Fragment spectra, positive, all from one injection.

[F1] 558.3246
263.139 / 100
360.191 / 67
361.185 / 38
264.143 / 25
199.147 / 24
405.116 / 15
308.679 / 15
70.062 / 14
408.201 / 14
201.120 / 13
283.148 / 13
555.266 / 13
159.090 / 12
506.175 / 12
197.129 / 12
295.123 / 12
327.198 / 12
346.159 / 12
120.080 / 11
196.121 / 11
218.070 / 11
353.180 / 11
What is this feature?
Tentatively CC(C)C(N)C(=O)NC(C(=O)N1CCCC1C(=O)N1CCCC1C(=O)NC(Cc1ccccc1)C(=O)O)C(C)C or a related isomer (C29H43N5O6, [M+H]+). A better scan would help confirm this. Observed at 171 s.
Peak assignments: m/z 120.080 C8H10N+; m/z 159.090 C10H11N2+; m/z 197.129 C10H17N2O2+; m/z 199.147 C15H19+; m/z 218.070 C14H8N3+; m/z 263.139 C14H19N2O3+; m/z 283.148 C22H19+; m/z 295.123 C21H15N2+; m/z 327.198 C21H27O3+; m/z 353.180 C16H25N4O5+; m/z 361.185 C18H25N4O4+
Structure candidates for C29H43N5O6 [M+H]+, most likely first: 60% CC(C)C(N)C(=O)NC(C(=O)N1CCCC1C(=O)N1CCCC1C(=O)NC(Cc1ccccc1)C(=O)O)C(C)C; 40% something else

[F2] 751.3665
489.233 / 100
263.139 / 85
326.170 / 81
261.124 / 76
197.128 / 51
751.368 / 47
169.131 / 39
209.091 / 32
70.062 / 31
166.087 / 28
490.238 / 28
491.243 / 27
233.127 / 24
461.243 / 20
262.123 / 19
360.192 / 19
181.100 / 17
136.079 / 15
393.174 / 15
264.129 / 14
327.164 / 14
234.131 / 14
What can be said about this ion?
Likely CC(C)C(NC(=O)C1CCCN1C(=O)C(N)Cc1ccc(O)cc1)C(=O)NC(CCC(=O)O)C(=O)N1CCCC1C(=O)NC(Cc1ccccc1)C(=O)O or a close isomer (C38H50N6O10, [M+H]+). Likely class: Carboxylic acids and derivatives. Observed at 171 s.
Peak assignments: m/z 166.087 C9H12NO2+; m/z 181.100 C14H13+; m/z 197.128 C10H17N2O2+; m/z 209.091 C10H13N2O3+; m/z 233.127 C13H17N2O2+; m/z 234.131 C10H20NO5+; m/z 262.123 C18H16NO+; m/z 263.139 C14H19N2O3+; m/z 264.129 C8H18N5O5+; m/z 751.368 C38H51N6O10+ (precursor)
Structure candidates for C38H50N6O10 [M+H]+, most likely first: 75% CC(C)C(NC(=O)C1CCCN1C(=O)C(N)Cc1ccc(O)cc1)C(=O)NC(CCC(=O)O)C(=O)N1CCCC1C(=O)NC(Cc1ccccc1)C(=O)O; 25% something else

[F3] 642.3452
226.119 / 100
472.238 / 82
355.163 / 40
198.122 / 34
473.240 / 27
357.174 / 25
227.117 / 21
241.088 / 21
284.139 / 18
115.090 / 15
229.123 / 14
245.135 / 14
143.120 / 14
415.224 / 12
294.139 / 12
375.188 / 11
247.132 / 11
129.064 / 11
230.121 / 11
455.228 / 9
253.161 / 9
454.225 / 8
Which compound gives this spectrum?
Ion C28H48N7O10+, likely [M+H]+ of C28H47N7O10; structure open. A better scan would help confirm this. Observed at 146 s.
Peak assignments: m/z 226.119 C10H16N3O3+; m/z 227.117 C14H15N2O+; m/z 294.139 C9H20N5O6+

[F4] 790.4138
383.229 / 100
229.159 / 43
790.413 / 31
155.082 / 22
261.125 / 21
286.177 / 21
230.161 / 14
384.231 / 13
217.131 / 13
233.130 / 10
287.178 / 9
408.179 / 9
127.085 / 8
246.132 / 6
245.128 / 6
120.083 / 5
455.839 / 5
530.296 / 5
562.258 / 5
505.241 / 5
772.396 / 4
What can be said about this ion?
Tentatively CCC(C)C(NC(=O)C1CCCN1C(=O)CNC(=O)C1CCCN1C(=O)C(Cc1ccccc1)NC(=O)C1CCCN1C(=O)C(N)Cc1ccc(O)cc1)C(=O)O or a related isomer (C41H55N7O9, [M+H]+). Observed at 181 s.
Peak assignments: m/z 120.083 C8H10N+; m/z 155.082 C7H11N2O2+; m/z 229.159 C16H21O+; m/z 245.128 C14H17N2O2+; m/z 772.396 C41H54N7O8+ (loss of H2O); m/z 790.413 C41H56N7O9+ (precursor)
Structure candidates for C41H55N7O9 [M+H]+, most likely first: 59% CCC(C)C(NC(=O)C1CCCN1C(=O)CNC(=O)C1CCCN1C(=O)C(Cc1ccccc1)NC(=O)C1CCCN1C(=O)C(N)Cc1ccc(O)cc1)C(=O)O; 3% CC(C)CC(NC(=O)C1CCCN1C(=O)CNC(=O)C1CCCN1C(=O)C(Cc1ccccc1)NC(=O)C1CCCN1C(=O)C(N)Cc1ccc(O)cc1)C(=O)O (in silico); 38% something else

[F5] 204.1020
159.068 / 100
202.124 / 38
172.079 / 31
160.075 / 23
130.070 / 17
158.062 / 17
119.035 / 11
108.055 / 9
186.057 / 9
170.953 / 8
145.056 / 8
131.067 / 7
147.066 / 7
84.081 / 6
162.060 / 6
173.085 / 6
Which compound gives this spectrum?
Ion formula probably C12H14NO2+. Observed at 171 s.
Peak assignments: m/z 84.081 C5H10N+; m/z 160.075 C10H10NO+ (loss of C2H4O)
Structure candidates for C12H13NO2 [M+H]+, most likely first: 10% OCCNc1ccc(O)c2ccccc12 (in silico); 90% something else

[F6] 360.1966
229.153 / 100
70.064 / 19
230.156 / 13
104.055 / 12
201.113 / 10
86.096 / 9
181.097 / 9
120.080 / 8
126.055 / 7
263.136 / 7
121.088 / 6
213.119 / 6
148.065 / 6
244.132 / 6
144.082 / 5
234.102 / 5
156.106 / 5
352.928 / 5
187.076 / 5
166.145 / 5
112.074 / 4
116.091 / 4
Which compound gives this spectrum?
Ion formula probably C16H30N3O4S+. A better scan would help confirm this. Observed at 149 s.
Peak assignments: m/z 70.064 C4H8N+; m/z 86.096 C5H12N+; m/z 104.055 C4H10NS+; m/z 112.074 C6H10NO+; m/z 120.080 C8H10N+; m/z 126.055 C6H8NO2+; m/z 181.097 C9H13N2O2+; m/z 187.076 C12H11O2+; m/z 201.113 C10H17O4+; m/z 229.153 C11H21N2O3+
Structure candidates for C16H29N3O4S [M+H]+, most likely first: 21% Met-Pro-Ile, CCC(C)C(NC(=O)C1CCCN1C(=O)C(N)CCSC)C(=O)O; 5% Met-Pro-Leu, CSCCC(N)C(=O)N1CCCC1C(=O)NC(CC(C)C)C(=O)O; 74% something else

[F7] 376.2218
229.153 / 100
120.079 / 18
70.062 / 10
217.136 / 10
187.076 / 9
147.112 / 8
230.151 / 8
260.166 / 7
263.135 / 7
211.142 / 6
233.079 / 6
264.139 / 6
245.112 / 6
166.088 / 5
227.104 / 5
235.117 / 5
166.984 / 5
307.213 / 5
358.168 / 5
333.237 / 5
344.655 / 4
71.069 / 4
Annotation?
Ion formula probably C20H30N3O4+. Observed at 164 s.
Peak assignments: m/z 120.079 C8H10N+; m/z 147.112 C6H15N2O2+; m/z 166.088 C9H12NO2+; m/z 187.076 C12H11O2+; m/z 211.142 C11H19N2O2+; m/z 229.153 C11H21N2O3+; m/z 230.151 C10H20N3O3+; m/z 233.079 C13H13O4+; m/z 260.166 C16H22NO2+; m/z 264.139 C18H18NO+
Structure candidates for C20H29N3O4 [M+H]+, most likely first: 38% Phe-Pro-Ile, CCC(C)C(NC(=O)C1CCCN1C(=O)C(N)Cc1ccccc1)C(=O)O; 62% something else

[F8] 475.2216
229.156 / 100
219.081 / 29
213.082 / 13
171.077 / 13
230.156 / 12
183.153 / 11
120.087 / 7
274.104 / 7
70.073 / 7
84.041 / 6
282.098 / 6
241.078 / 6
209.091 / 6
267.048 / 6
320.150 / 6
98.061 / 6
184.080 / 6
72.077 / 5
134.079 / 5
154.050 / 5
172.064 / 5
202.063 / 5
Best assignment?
Ion C20H35N4O7S+, likely [M+H]+ of C20H34N4O7S; structure open. A better scan would help confirm this. Observed at 150 s.
Peak assignments: m/z 98.061 C5H8NO+; m/z 154.050 C7H8NO3+; m/z 171.077 C7H11N2O3+; m/z 209.091 C10H13N2O3+; m/z 229.156 C11H21N2O3+; m/z 267.048 C12H11O7+

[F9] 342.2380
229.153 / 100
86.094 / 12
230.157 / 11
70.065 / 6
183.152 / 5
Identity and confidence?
Likely diprotin A, CCC(C)C(N)C(=O)N1CCCC1C(=O)NC(C(=O)O)C(C)CC or a close isomer (C17H31N3O4, [M+H]+). Observed at 147 s.
Peak assignments: m/z 70.065 C4H8N+; m/z 229.153 C11H21N2O3+
Structure candidates for C17H31N3O4 [M+H]+, most likely first: 37% diprotin A, CCC(C)C(N)C(=O)N1CCCC1C(=O)NC(C(=O)O)C(C)CC; 6% Ile-Pro-Leu, CCC(C)C(N)C(=O)N1CCCC1C(=O)NC(CC(C)C)C(=O)O; 5% Leu-Pro-Ile, CCC(C)C(NC(=O)C1CCCN1C(=O)C(N)CC(C)C)C(=O)O; 52% something else

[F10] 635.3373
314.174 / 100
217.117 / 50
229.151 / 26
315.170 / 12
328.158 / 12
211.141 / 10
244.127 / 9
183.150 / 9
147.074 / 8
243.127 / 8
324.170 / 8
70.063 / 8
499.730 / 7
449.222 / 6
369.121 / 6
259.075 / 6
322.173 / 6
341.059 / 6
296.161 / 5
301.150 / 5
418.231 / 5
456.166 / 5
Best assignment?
Ion formula probably C30H47N6O9+. A better scan would help confirm this. Observed at 144 s.
Peak assignments: m/z 183.150 C10H19N2O+; m/z 211.141 C6H19N4O4+; m/z 243.127 C13H15N4O+; m/z 449.222 C18H33N4O9+

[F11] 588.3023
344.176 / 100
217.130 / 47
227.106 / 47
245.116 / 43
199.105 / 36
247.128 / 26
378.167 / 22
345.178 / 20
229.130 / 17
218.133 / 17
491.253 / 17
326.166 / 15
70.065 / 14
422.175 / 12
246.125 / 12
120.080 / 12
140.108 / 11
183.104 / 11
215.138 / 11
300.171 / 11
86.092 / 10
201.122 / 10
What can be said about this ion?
Ion C29H42N5O8+, likely [M+H]+ of C29H41N5O8; structure open. A better scan would help confirm this. Observed at 165 s.
Peak assignments: m/z 70.065 C4H8N+; m/z 120.080 C8H10N+; m/z 140.108 C8H14NO+; m/z 215.138 C10H19N2O3+; m/z 217.130 C8H17N4O3+; m/z 227.106 C15H15O2+; m/z 229.130 C9H17N4O3+; m/z 245.116 C15H17O3+; m/z 247.128 C10H19N2O5+; m/z 300.171 C17H22N3O2+; m/z 326.166 C10H24N5O7+; m/z 344.176 C10H26N5O8+; m/z 491.253 C24H35N4O7+ (loss of C5H7NO)

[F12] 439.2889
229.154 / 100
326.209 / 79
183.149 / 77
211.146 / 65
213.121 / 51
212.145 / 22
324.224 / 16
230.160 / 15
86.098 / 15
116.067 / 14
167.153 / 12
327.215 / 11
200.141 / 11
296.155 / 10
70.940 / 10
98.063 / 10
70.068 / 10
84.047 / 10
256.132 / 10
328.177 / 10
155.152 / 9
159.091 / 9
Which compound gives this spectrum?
Ion formula probably C22H39N4O5+. A better scan would help confirm this. Observed at 143 s.
Peak assignments: m/z 86.098 C5H12N+; m/z 159.091 C10H11N2+; m/z 167.153 C10H19N2+; m/z 183.149 C10H19N2O+; m/z 212.145 C15H18N+; m/z 229.154 C11H21N2O3+; m/z 256.132 C11H18N3O4+

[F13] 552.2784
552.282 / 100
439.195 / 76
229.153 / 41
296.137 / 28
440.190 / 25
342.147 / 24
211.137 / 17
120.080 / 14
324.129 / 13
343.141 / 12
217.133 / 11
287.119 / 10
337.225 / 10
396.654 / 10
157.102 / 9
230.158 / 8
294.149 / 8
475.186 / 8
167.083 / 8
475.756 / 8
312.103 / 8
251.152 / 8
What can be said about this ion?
Ion formula probably C27H39N5NaO6+. This ion alone may not settle the call. Observed at 177 s.
Peak assignments: m/z 157.102 C12H13+; m/z 552.282 C27H39N5NaO6+ (precursor)

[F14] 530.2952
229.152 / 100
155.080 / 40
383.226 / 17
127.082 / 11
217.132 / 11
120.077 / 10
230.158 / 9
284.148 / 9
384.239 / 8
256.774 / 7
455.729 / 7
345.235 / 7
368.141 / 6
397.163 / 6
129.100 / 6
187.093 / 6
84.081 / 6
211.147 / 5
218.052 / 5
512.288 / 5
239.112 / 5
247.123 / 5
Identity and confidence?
Tentatively CCC(C)C(NC(=O)C1CCCN1C(=O)CNC(=O)C1CCCN1C(=O)C(N)Cc1ccccc1)C(=O)O or a related isomer (C27H39N5O6, [M+H]+). A better scan would help confirm this. Observed at 156 s.
Peak assignments: m/z 84.081 C5H10N+; m/z 120.077 C3H10N3O2+; m/z 211.147 C16H19+; m/z 217.132 C13H17N2O+; m/z 218.052 C5H8N5O5+; m/z 229.152 C11H21N2O3+; m/z 239.112 C10H15N4O3+; m/z 247.123 C17H15N2+; m/z 384.239 C21H30N5O2+; m/z 397.163 C23H25O6+; m/z 512.288 C27H38N5O5+ (loss of H2O)
Structure candidates for C27H39N5O6 [M+H]+, most likely first: 29% CCC(C)C(NC(=O)C1CCCN1C(=O)CNC(=O)C1CCCN1C(=O)C(N)Cc1ccccc1)C(=O)O; 7% CC(C)CC(NC(=O)C1CCCN1C(=O)CNC(=O)C1CCCN1C(=O)C(N)Cc1ccccc1)C(=O)O (in silico); 3% CCC(C)C(NC(=O)C1CCCN1C(=O)C(Cc1ccccc1)NC(=O)C1CCCN1C(=O)CN)C(=O)O; 61% something else

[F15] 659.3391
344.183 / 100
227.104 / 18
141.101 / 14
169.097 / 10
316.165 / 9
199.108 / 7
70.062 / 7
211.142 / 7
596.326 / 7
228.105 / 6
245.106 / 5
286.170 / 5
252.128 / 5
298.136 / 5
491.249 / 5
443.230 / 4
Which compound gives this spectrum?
Ion formula probably C32H47N6O9+. Observed at 161 s.
Peak assignments: m/z 169.097 C8H13N2O2+; m/z 199.108 C9H15N2O3+; m/z 252.128 C7H18N5O5+; m/z 286.170 C8H24N5O6+
Structure candidates for C32H46N6O9 [M+H]+, most likely first: 11% CC(NC(=O)C1CCCN1)C(=O)NC(Cc1ccccc1)C(=O)N1CCCC1C(=O)NC(CCCCNC(=O)CCC(=O)O)C(=O)O (in silico); 89% something else

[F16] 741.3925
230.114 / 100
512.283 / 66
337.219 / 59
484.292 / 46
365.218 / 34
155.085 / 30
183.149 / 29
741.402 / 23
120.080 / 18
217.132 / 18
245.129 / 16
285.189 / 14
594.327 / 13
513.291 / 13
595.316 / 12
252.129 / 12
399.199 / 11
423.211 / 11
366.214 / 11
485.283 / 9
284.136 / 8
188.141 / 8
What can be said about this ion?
Tentatively CCC(C)C(NC(=O)C1CCCN1C(=O)CNC(=O)C1CCCN1C(=O)C(N)Cc1ccccc1)C(=O)N1CCCC1C(=O)NC(CC(N)=O)C(=O)O or a related isomer (C36H52N8O9, [M+H]+). Observed at 156 s.
Peak assignments: m/z 120.080 C8H10N+; m/z 155.085 C12H11+; m/z 183.149 C10H19N2O+; m/z 252.129 C7H18N5O5+
Structure candidates for C36H52N8O9 [M+H]+, most likely first: 67% CCC(C)C(NC(=O)C1CCCN1C(=O)CNC(=O)C1CCCN1C(=O)C(N)Cc1ccccc1)C(=O)N1CCCC1C(=O)NC(CC(N)=O)C(=O)O; 33% something else

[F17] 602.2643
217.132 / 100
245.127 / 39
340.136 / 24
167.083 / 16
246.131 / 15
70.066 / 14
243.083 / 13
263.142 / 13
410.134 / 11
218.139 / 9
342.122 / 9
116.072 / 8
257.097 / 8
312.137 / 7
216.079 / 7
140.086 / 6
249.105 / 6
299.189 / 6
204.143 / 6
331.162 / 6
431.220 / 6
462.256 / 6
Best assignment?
Ion C29H40N5O7S+, likely [M+H]+ of C29H39N5O7S; structure open. A better scan would help confirm this. Observed at 179 s.
Peak assignments: m/z 70.066 C4H8N+; m/z 116.072 C5H10NO2+; m/z 167.083 C8H11N2O2+; m/z 245.127 C14H17N2O2+
Structure candidates for C29H39N5O7S [M+H]+, most likely first: 18% CSCCC(NC(=O)C1CCC(=O)N1)C(=O)N1CCCC1C(=O)NC(Cc1ccccc1)C(=O)N1CCCC1C(=O)O (in silico); 82% something else

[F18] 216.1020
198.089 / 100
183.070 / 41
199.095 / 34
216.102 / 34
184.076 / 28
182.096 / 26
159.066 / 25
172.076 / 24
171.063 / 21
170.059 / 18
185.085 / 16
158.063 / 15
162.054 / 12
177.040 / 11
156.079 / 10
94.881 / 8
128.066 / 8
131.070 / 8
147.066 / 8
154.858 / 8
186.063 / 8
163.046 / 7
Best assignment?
Ion C13H14NO2+, likely [M+H]+ of C13H13NO2; structure open. Observed at 175 s.
Peak assignments: m/z 156.079 C11H10N+ (loss of C2H4O2); m/z 162.054 C9H8NO2+ (loss of C4H6); m/z 170.059 C11H8NO+ (loss of C2H6O); m/z 172.076 C11H10NO+ (loss of C2H4O); m/z 184.076 C12H10NO+ (loss of CH4O); m/z 198.089 C13H12NO+ (loss of H2O); m/z 216.102 C13H14NO2+ (precursor)

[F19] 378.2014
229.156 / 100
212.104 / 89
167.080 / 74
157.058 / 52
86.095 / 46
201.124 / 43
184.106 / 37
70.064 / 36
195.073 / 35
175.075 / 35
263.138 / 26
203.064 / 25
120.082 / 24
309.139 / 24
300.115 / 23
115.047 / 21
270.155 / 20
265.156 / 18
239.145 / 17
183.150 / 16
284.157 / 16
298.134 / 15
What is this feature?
Reads as magnesium adduct ion (MgC18H30N2O5+). Observed at 156 s.

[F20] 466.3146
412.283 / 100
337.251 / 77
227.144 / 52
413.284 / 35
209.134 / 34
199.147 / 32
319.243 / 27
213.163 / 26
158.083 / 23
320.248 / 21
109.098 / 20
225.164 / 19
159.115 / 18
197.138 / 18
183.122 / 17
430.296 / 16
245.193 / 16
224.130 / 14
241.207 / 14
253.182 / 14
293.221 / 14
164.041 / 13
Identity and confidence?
[M+H]+ of C26H43NO6, probably glycocholic acid, CC(CCC(=O)NCC(=O)O)C1CCC2C3C(O)CC4CC(O)CCC4(C)C3CC(O)C12C. Likely class: Steroids and steroid derivatives. Observed at 215 s.
Peak assignments: m/z 158.083 C7H12NO3+; m/z 159.115 C12H15+; m/z 199.147 C15H19+; m/z 209.134 C16H17+; m/z 213.163 C16H21+; m/z 224.130 C12H18NO3+; m/z 225.164 C17H21+; m/z 227.144 C16H19O+; m/z 319.243 C24H31+; m/z 337.251 C24H33O+; m/z 412.283 C26H38NO3+ (loss of 3 H2O); m/z 430.296 C26H40NO4+ (loss of 2 H2O)
Structure candidates for C26H43NO6 [M+H]+, most likely first: 78% glycocholic acid, CC(CCC(=O)NCC(=O)O)C1CCC2C3C(O)CC4CC(O)CCC4(C)C3CC(O)C12C; 6% CC(CCC(=O)NCC(=O)O)C1CCC2C3(O)CCC4CC(O)CCC4(C)C3CC(O)C12C; 16% something else

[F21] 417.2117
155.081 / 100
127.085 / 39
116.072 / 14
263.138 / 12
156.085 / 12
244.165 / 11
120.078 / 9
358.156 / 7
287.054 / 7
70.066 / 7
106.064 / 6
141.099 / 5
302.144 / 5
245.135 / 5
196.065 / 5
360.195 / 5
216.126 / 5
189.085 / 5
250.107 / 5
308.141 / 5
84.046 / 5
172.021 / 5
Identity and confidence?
Ion C21H29N4O5+, likely [M+H]+ of C21H28N4O5; structure open. A better scan would help confirm this. Observed at 152 s.
Peak assignments: m/z 70.066 C4H8N+; m/z 106.064 C7H8N+; m/z 116.072 C5H10NO2+; m/z 127.085 C6H11N2O+; m/z 155.081 C7H11N2O2+; m/z 189.085 C7H13N2O4+; m/z 244.165 C11H22N3O3+; m/z 245.135 C19H17+; m/z 250.107 C13H16NO4+; m/z 308.141 C18H18N3O2+; m/z 360.195 C19H26N3O4+ (loss of C2H3NO)
Structure candidates for C21H28N4O5 [M+H]+, most likely first: 15% NC(Cc1ccccc1)C(=O)N1CCCC1C(=O)NCC(=O)N1CCCC1C(=O)O; 3% NCC(=O)N1CCCC1C(=O)NC(Cc1ccccc1)C(=O)N1CCCC1C(=O)O (in silico); 3% O=C(CNC(=O)C1CCCN1)NC(Cc1ccccc1)C(=O)N1CCCC1C(=O)O (in silico); 79% something else

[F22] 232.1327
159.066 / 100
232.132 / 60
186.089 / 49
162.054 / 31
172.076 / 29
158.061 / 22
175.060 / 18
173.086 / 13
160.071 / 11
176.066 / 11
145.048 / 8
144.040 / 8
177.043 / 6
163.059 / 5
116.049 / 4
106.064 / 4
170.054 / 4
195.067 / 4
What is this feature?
[M+H]+ of C14H17NO2; best candidate, uncertain: 1-hydroxy-2-pentylquinolin-4-one, CCCCCc1cc(=O)c2ccccc2n1O. Likely class: Quinolines and derivatives. A better scan would help confirm this. Observed at 206 s.
Peak assignments: m/z 106.064 C7H8N+; m/z 116.049 C8H6N+; m/z 158.061 C10H8NO+ (loss of C4H10O); m/z 162.054 C9H8NO2+ (loss of C5H10); m/z 172.076 C11H10NO+ (loss of C3H8O); m/z 232.132 C14H18NO2+ (precursor)
Structure candidates for C14H17NO2 [M+H]+, most likely first: 53% 1-hydroxy-2-pentylquinolin-4-one, CCCCCc1cc(=O)c2ccccc2n1O; 47% something else

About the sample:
Organism: Pseudomonas aeruginosa
Mass spectrometer: microTOF LC
Sample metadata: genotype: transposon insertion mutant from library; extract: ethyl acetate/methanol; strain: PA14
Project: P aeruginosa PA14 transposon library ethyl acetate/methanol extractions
